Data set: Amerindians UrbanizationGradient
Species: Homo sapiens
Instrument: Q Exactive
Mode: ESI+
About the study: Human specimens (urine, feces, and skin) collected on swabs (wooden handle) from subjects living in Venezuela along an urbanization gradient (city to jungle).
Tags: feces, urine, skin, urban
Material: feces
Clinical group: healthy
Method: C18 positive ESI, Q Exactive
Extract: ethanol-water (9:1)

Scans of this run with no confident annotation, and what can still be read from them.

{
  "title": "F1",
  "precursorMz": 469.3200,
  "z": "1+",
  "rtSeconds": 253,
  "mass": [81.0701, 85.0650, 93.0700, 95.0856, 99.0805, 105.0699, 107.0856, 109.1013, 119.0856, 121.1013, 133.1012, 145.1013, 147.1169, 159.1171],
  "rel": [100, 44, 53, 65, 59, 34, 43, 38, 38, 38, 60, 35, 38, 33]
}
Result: Fragments with one fitting formula: 159.1171 C12H15+, 147.1169 C11H15+, 145.1013 C11H13+, 133.1012 C10H13+, 119.0856 C9H11+, 109.1013 C8H13+, 107.0856 C8H11+, 105.0699 C8H9+, 95.0856 C7H11+, 93.0700 C7H9+, 81.0701 C6H9+. Ranked ion formulas (unconfirmed): C32H41N2O+ (100% of fragment height).

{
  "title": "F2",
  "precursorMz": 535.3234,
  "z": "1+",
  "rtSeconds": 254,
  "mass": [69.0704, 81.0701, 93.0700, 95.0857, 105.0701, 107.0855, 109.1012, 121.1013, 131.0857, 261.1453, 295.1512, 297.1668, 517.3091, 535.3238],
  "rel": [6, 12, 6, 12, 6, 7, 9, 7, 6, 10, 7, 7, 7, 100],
  "label": ["C5H9+", "C6H9+", "C7H9+", "C7H11+", "C8H9+", "C8H11+", "C8H13+", "", "C10H11+", "C14H22NaO3+", "C14H24NaO5+", "C14H26NaO5+", "", "precursor"]
}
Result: Tentative composition C28H48NaO8+. Another ion of the same compound would help confirm this. Confidence 0.71.

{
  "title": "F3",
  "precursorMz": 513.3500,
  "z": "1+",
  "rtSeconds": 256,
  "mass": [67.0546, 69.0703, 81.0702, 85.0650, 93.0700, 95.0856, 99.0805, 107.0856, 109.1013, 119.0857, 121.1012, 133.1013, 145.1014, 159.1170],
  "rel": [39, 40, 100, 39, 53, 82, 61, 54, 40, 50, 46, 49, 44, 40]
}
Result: Fragments with one fitting formula: 159.1170 C12H15+, 145.1014 C11H13+, 133.1013 C10H13+, 119.0857 C9H11+, 109.1013 C8H13+, 107.0856 C8H11+, 95.0856 C7H11+, 93.0700 C7H9+, 81.0702 C6H9+, 69.0703 C5H9+, 67.0546 C5H7+.
